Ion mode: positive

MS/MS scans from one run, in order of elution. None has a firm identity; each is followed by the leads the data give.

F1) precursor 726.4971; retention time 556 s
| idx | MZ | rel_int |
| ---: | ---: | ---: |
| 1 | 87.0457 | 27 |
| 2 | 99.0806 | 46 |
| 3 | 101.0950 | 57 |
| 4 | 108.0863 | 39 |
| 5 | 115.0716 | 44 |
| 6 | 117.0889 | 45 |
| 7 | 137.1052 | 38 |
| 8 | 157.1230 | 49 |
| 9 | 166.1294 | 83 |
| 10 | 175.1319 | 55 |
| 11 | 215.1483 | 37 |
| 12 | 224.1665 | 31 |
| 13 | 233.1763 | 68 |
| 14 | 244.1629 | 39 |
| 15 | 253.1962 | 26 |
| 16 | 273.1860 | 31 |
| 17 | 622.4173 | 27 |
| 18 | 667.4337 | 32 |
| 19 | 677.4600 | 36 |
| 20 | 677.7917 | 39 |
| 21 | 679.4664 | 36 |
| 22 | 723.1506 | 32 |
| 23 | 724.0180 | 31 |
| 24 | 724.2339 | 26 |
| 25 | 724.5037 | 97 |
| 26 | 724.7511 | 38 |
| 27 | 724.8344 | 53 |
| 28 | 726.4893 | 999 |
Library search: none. No formula scored well. By mass alone: 99.0806 C6H11O+.

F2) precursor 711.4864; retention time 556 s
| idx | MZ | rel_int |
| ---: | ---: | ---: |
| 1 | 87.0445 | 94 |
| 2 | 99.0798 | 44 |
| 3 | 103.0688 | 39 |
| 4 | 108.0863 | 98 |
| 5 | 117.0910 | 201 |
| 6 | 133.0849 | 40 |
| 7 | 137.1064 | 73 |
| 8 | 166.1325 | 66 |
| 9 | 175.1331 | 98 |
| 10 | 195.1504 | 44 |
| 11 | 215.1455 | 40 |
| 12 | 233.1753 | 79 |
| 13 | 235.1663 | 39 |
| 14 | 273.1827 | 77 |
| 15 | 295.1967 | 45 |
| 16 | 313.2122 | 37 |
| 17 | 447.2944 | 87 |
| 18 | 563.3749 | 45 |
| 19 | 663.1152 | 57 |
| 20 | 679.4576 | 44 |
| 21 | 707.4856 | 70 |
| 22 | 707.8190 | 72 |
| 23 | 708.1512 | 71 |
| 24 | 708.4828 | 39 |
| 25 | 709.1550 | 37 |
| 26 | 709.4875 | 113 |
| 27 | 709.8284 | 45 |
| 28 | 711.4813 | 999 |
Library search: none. No formula scored well. Precursor loses CH4O to 679.4576. By mass alone: 137.1064 C8H13N2+, 117.0910 C6H13O2+, 87.0445 C4H7O2+.

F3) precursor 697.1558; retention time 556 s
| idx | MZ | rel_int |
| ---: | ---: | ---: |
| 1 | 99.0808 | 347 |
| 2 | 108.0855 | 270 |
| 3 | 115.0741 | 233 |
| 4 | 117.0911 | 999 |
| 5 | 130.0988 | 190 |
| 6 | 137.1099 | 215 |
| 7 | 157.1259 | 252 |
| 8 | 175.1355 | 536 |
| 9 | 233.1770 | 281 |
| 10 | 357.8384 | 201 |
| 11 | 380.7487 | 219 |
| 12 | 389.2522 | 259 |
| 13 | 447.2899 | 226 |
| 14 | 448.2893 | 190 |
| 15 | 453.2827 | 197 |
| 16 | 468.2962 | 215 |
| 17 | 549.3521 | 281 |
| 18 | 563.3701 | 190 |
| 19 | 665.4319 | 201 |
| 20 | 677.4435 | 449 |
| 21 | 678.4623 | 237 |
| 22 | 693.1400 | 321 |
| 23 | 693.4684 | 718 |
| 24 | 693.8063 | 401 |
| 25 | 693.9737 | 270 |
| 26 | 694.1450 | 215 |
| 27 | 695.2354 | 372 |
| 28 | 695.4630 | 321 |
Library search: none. No formula scored well. By mass alone: 117.0911 C6H13O2+, 99.0808 C6H11O+.

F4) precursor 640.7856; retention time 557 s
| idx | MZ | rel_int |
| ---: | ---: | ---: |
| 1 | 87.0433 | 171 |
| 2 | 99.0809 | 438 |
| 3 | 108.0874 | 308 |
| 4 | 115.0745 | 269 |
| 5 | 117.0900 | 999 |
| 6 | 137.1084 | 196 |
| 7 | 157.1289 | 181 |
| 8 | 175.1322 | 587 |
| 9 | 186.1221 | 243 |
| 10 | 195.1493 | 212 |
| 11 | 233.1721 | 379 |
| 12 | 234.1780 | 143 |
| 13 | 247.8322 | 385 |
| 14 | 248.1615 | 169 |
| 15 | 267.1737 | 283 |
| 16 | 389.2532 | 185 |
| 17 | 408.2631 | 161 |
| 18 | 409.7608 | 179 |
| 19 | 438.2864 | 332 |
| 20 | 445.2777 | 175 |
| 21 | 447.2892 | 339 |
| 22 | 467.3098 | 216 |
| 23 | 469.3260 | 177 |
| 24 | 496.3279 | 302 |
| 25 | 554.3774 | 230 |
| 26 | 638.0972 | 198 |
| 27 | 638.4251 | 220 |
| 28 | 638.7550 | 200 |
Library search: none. No formula scored well. By mass alone: 99.0809 C6H11O+, 87.0433 C4H7O2+.

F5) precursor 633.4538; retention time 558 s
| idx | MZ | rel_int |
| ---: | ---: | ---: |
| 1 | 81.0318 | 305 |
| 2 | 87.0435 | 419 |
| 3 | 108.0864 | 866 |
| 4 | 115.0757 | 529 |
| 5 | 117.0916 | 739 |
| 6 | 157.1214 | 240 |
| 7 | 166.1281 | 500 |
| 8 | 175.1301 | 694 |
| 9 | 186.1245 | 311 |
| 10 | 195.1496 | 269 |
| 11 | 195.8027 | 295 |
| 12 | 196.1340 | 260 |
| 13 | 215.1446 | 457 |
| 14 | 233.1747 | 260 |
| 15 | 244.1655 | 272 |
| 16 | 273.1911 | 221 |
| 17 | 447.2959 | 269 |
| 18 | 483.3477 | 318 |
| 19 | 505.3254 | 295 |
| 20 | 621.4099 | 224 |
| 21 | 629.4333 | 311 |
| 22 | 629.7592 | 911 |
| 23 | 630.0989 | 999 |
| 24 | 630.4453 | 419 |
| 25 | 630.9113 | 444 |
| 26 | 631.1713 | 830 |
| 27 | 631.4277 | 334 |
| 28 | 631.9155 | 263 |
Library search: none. No formula scored well. By mass alone: 115.0757 C6H11O2+, 87.0435 C4H7O2+.

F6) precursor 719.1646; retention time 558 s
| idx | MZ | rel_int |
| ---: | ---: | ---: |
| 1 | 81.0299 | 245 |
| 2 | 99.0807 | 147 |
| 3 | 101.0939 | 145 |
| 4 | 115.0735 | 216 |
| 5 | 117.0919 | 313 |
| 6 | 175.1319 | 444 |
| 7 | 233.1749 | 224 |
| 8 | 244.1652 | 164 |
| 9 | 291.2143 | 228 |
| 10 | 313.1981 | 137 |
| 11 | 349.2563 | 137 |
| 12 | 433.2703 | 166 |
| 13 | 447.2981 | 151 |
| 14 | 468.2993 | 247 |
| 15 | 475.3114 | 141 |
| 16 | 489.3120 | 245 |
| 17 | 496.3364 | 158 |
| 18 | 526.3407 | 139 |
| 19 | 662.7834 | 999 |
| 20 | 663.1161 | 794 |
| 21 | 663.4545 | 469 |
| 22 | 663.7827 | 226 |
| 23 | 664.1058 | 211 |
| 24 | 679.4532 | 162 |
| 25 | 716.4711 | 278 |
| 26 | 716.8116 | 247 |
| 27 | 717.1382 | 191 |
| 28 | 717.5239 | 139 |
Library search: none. No formula scored well. By mass alone: 99.0807 C6H11O+.

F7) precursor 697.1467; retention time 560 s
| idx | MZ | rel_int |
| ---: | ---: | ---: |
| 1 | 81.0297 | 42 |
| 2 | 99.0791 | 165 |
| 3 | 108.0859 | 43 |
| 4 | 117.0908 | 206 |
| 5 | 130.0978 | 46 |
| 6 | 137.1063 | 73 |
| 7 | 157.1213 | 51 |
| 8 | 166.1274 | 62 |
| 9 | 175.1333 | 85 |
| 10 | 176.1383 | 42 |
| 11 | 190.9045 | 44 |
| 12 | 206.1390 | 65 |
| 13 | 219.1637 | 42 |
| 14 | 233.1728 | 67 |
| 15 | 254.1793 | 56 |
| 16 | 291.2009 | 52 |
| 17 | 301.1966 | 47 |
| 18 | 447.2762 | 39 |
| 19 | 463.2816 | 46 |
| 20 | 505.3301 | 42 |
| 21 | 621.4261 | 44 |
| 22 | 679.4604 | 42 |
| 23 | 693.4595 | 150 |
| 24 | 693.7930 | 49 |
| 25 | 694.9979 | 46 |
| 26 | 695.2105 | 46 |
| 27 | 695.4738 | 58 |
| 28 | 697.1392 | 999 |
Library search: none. No formula scored well. By mass alone: 137.1063 C8H13N2+, 117.0908 C6H13O2+.

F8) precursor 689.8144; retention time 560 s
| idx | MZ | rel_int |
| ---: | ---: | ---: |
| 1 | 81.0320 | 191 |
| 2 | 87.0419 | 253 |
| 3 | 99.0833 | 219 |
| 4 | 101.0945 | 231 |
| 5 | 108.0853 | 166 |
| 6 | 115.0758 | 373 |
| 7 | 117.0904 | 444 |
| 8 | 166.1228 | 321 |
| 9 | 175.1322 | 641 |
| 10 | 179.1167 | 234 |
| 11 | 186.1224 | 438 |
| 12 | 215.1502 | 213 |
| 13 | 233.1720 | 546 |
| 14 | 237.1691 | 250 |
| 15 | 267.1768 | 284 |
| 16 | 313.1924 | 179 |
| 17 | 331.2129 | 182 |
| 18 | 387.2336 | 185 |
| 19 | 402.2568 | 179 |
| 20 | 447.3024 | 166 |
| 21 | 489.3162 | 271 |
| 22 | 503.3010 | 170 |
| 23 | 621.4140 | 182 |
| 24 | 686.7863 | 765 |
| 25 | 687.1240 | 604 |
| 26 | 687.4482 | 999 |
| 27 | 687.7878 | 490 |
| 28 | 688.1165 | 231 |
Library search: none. No formula scored well. By mass alone: 166.1228 C10H16NO+, 115.0758 C6H11O2+.

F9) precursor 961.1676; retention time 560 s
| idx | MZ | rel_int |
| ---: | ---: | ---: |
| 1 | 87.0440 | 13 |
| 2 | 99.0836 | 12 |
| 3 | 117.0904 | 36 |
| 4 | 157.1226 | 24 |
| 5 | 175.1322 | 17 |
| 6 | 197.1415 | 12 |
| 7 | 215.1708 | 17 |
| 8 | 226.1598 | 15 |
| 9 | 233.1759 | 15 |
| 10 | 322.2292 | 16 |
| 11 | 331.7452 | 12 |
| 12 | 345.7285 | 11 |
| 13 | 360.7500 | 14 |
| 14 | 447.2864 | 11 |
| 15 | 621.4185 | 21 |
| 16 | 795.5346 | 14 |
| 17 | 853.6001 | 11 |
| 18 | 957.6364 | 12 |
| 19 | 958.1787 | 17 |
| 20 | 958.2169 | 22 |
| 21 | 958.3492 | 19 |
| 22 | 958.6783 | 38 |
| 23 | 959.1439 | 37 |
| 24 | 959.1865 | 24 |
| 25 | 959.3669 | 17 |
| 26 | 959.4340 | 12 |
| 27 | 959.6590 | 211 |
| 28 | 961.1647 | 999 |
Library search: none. No formula scored well. By mass alone: 157.1226 C9H17O2+, 87.0440 C4H7O2+.

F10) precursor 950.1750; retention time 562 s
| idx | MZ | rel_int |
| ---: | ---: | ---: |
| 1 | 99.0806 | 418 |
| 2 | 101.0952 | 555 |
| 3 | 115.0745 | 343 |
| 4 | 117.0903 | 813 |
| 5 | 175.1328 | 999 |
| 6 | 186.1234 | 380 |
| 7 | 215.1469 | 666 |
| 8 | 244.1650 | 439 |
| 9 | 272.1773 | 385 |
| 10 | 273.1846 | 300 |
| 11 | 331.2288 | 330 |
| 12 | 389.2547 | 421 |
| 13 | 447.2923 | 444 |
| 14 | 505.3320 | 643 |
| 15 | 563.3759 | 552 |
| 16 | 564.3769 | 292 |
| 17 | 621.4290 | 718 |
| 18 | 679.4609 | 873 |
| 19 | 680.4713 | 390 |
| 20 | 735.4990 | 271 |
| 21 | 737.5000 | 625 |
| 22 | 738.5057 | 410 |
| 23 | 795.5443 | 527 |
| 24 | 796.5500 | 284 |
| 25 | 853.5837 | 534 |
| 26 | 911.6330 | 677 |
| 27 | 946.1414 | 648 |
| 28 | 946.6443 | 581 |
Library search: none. No formula scored well. By mass alone: 99.0806 C6H11O+.

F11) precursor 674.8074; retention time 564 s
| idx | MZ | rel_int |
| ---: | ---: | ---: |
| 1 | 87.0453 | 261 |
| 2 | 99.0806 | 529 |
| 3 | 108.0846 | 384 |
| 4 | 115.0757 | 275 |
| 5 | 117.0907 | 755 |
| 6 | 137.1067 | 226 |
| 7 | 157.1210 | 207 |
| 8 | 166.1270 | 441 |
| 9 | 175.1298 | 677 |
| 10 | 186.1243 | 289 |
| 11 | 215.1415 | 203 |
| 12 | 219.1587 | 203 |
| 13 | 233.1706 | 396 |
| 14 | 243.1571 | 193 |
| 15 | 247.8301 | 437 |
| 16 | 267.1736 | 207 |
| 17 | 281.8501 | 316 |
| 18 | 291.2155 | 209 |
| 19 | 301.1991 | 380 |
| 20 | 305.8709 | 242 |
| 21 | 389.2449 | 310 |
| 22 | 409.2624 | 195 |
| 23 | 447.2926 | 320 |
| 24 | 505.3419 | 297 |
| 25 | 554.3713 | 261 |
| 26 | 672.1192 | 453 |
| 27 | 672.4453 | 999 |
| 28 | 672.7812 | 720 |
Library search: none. No formula scored well. By mass alone: 137.1067 C8H13N2+, 117.0907 C6H13O2+, 115.0757 C6H11O2+, 99.0806 C6H11O+.

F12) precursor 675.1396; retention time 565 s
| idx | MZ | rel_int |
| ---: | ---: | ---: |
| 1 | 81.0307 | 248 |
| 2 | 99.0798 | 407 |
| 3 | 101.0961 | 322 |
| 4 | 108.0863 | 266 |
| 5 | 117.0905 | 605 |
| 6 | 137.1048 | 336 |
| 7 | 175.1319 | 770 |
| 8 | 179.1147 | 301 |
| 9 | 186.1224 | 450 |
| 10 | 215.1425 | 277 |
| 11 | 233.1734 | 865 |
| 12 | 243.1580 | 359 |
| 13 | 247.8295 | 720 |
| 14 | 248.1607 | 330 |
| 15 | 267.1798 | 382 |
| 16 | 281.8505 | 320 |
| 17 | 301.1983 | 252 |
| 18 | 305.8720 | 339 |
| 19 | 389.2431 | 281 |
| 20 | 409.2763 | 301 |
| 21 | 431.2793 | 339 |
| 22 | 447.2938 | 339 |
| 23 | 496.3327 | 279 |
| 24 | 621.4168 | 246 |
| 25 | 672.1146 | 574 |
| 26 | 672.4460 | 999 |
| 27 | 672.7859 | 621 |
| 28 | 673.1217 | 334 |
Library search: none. No formula scored well. By mass alone: 101.0961 C6H13O+.

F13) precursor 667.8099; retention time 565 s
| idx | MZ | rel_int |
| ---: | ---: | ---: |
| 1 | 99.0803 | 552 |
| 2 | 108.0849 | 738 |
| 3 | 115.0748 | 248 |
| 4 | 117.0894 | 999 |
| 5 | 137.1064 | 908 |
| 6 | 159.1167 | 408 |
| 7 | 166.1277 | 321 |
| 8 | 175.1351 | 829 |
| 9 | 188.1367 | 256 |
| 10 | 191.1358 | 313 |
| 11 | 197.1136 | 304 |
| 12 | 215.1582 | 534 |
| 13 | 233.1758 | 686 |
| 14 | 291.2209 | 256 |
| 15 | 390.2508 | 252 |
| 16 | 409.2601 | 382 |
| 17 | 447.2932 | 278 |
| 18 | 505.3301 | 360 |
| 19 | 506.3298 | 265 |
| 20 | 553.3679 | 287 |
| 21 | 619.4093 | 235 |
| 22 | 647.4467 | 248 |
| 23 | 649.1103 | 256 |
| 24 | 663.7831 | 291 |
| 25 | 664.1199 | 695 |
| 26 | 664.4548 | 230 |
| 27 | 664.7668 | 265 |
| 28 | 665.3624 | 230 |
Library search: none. No formula scored well. By mass alone: 159.1167 C12H15+, 137.1064 C8H13N2+, 99.0803 C6H11O+.

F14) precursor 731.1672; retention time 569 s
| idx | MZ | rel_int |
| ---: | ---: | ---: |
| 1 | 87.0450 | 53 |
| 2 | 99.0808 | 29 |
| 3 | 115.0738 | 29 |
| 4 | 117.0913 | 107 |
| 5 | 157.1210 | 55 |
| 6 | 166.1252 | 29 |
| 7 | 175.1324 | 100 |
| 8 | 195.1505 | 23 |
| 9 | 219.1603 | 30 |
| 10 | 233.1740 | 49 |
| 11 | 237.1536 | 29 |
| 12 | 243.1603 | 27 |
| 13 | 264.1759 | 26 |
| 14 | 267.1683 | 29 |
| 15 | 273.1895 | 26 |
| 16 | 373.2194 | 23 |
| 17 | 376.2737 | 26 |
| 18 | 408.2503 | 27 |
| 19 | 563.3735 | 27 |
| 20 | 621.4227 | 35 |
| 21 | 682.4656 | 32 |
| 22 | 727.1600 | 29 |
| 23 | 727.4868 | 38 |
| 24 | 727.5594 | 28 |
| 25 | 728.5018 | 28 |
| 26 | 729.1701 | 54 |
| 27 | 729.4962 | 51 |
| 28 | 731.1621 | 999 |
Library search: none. No formula scored well. By mass alone: 117.0913 C6H13O2+, 99.0808 C6H11O+.

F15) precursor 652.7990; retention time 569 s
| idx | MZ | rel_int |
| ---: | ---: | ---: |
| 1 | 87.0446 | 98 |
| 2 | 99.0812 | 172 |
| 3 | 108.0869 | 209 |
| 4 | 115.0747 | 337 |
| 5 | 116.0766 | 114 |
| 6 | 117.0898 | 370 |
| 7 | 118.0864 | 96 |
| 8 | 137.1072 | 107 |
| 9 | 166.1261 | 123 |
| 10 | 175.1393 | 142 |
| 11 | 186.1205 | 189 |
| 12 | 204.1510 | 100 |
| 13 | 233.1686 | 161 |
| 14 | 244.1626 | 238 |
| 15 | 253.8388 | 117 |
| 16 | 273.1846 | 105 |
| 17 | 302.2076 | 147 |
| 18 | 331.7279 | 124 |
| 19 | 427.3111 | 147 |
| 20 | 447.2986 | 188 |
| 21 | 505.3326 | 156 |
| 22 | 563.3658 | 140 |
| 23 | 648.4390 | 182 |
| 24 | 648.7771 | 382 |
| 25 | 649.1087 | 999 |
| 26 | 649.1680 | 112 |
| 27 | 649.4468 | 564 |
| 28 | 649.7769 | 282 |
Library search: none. No formula scored well. By mass alone: 137.1072 C8H13N2+, 118.0864 C5H12NO2+, 87.0446 C4H7O2+.

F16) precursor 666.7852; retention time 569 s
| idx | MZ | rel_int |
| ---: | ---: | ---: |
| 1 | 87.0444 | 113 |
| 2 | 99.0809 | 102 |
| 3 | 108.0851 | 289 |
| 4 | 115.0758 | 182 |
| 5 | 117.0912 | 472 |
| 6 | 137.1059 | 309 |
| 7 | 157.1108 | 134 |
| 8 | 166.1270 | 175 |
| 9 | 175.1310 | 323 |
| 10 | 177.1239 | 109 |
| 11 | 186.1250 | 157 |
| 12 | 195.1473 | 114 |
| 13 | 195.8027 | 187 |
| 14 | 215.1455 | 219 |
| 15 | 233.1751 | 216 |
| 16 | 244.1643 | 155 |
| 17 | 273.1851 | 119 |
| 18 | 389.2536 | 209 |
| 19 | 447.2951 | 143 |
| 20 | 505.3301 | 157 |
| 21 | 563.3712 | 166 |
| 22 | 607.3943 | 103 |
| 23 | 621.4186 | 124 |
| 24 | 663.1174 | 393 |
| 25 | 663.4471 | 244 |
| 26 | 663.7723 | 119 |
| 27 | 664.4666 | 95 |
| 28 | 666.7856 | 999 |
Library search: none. No formula scored well. By mass alone: 117.0912 C6H13O2+, 115.0758 C6H11O2+, 99.0809 C6H11O+, 87.0444 C4H7O2+.

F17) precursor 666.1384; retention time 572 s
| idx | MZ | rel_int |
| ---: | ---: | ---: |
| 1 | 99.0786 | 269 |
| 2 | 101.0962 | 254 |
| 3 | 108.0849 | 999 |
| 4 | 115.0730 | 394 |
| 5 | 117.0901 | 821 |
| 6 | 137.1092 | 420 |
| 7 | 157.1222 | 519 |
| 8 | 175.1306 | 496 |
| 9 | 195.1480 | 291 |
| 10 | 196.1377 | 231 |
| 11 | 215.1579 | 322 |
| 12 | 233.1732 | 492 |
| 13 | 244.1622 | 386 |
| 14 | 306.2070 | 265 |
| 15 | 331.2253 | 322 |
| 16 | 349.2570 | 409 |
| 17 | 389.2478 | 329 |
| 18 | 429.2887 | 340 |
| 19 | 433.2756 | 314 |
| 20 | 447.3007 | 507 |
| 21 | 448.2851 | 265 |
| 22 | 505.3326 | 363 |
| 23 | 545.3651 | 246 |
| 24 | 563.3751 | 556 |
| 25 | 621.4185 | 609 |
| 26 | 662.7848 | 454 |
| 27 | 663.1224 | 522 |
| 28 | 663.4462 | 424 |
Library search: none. No formula scored well. By mass alone: 157.1222 C9H17O2+, 101.0962 C6H13O+.

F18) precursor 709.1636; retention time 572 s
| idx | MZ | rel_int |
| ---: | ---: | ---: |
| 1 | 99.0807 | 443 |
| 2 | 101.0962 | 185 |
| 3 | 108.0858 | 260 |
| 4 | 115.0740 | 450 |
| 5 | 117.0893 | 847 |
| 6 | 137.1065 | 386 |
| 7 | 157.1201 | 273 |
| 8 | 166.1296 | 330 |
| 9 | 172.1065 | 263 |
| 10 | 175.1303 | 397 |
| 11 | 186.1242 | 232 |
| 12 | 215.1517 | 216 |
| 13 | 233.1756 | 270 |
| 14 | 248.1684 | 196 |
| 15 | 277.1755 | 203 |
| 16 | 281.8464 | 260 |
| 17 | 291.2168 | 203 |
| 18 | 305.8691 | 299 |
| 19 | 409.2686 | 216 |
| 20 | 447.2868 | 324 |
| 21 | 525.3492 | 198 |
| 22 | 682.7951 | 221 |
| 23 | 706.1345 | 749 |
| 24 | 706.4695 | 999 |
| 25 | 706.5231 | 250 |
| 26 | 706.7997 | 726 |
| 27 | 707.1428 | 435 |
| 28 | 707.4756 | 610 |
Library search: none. No formula scored well. By mass alone: 137.1065 C8H13N2+, 101.0962 C6H13O+, 99.0807 C6H11O+.

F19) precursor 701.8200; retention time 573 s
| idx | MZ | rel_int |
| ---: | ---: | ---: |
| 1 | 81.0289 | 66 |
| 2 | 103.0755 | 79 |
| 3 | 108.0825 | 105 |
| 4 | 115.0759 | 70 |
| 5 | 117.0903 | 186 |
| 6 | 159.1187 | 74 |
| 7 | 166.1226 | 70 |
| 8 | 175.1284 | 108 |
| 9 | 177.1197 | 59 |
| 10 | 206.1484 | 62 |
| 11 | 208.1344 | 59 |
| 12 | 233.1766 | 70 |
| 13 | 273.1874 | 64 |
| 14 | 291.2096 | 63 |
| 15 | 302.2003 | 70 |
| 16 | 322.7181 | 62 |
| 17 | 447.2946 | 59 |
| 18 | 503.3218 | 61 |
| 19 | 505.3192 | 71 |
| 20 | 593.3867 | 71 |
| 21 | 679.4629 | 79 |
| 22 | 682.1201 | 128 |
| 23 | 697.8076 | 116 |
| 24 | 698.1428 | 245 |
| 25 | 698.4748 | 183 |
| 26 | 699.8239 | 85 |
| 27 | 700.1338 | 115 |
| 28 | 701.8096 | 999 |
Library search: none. No formula scored well. By mass alone: 166.1226 C10H16NO+, 115.0759 C6H11O2+, 103.0755 C5H11O2+.
